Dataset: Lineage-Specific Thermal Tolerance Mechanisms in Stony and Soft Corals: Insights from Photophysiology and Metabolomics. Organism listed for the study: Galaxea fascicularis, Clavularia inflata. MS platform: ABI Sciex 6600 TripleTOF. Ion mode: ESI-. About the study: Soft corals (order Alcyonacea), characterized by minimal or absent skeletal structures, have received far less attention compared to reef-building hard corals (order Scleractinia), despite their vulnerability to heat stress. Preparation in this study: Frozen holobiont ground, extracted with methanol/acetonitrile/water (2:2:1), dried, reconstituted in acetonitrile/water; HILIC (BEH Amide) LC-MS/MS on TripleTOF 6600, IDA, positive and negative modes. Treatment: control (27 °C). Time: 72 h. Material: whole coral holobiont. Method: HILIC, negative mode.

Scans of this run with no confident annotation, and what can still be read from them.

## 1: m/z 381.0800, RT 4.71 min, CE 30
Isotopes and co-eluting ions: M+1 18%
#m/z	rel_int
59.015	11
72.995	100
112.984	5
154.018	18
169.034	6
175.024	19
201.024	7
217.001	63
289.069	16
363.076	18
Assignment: Tentative composition C17H17O10-. Another ion of the same compound would help confirm this. Some main peaks are unassigned, so the spectrum may be mixed.

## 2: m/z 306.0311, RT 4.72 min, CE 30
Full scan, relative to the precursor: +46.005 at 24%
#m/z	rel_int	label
46.996	5	CH3S-
61.988	64
124.007	95	C2H6NO3S-
126.002	100
141.935	18
148.055	36
171.935	19
Assignment: Tentative composition C10H12NO8S-. Another ion of the same compound would help confirm this. (p = 0.75)

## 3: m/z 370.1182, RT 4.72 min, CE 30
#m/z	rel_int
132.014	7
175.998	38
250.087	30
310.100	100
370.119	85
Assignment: The ion is C17H21O9-. The selected precursor is its M+1 isotope peak.

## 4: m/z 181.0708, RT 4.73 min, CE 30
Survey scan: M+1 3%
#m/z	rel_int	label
40.020	29
59.014	100	C2H3O2-
71.012	88	C3H3O2-
89.022	25
101.026	52	C4H5O3- loss of C2H8O3
Assignment: [M-H]- of C6H14O6; a weak lead is Mannitol, OCC(O)C(O)C(O)C(O)CO or something close to it. (p = 0.64).
Possible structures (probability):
  Mannitol, OCC(O)C(O)C(O)C(O)CO as [M-H]- 43%
  Erythritol, OCC(O)C(O)CO as [M+CH3COO]- 5%
  hexane-1,1,2,4,5,6-hexol, OCC(O)C(O)CC(O)C(O)O as [M-H]- 5%
  none of these 47%

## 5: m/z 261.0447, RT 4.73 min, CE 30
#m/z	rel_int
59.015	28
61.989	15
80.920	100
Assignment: Reads as inorganic or metal-containing ion. (p = 0.80) The spectrum may be mixed.

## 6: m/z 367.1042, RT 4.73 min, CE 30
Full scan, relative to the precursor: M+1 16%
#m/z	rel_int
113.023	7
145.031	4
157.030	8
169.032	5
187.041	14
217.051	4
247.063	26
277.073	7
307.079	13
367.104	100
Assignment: Mass differences fit C6H12O6 to 187.041. No formula scored well. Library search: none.

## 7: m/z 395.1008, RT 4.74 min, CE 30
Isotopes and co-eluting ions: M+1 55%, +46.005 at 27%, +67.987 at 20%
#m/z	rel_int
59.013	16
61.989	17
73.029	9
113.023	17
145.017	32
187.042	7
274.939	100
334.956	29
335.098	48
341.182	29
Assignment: By mass alone: 73.029 C3H5O2-, 59.013 C2H3O2-. No formula scored well. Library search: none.

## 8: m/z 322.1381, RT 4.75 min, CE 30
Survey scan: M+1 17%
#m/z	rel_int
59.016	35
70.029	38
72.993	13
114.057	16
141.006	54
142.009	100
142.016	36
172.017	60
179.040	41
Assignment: By mass alone: 114.057 C5H8NO2-, 72.993 C2HO3-, 70.029 C3H4NO-. No formula scored well. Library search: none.

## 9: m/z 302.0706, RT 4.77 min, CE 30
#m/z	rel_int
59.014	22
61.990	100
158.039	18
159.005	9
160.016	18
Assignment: Tentative composition C8H16NO11-. Another ion of the same compound would help confirm this. Some main peaks are unassigned, so the spectrum may be mixed. The spectrum may be mixed.

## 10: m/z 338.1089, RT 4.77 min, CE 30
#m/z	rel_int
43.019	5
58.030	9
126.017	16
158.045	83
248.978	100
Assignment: Mass differences fit C6H12O6 to 158.045. By mass alone: 58.030 C2H4NO-. No formula scored well. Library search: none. The spectrum may be mixed.

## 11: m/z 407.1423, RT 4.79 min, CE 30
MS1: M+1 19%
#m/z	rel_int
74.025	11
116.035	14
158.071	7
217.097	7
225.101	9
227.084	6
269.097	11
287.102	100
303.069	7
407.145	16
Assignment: By mass alone: 74.025 C2H4NO2-. Candidate ion formulas, none certain: C19H23N2O8- (88% of fragment height). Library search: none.

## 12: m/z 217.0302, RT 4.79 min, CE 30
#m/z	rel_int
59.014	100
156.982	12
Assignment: By mass alone: 59.014 C2H3O2-. Candidate ion formulas, none certain: C7H9N2O4S- (80% of fragment height). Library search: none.

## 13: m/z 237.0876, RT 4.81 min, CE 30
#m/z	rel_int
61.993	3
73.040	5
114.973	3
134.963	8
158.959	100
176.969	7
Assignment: Tentative composition C11H13N2O4-. Some main peaks are unassigned, so the spectrum may be mixed. The spectrum may be mixed.

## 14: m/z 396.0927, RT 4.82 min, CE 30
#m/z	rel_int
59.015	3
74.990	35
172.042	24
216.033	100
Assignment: Mass differences fit C6H12O6 to 216.033. Candidate ion formulas, none certain: C14H22NO10S- (100% of fragment height); C18H22NO5S2- (100% of fragment height). The first would be C14H23NO10S as [M-H]-. Assuming C14H22NO10S-: main product ions: 216.033 C8H10NO4S-, 172.042 C7H10NO2S-, 74.990 C2H3OS-. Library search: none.

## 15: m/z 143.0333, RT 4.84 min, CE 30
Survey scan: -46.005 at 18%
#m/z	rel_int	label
58.980	17
59.015	100	C2H3O2- loss of C4H4O2
83.932	14
Assignment: Tentative composition C6H7O4-. (p = 0.65)
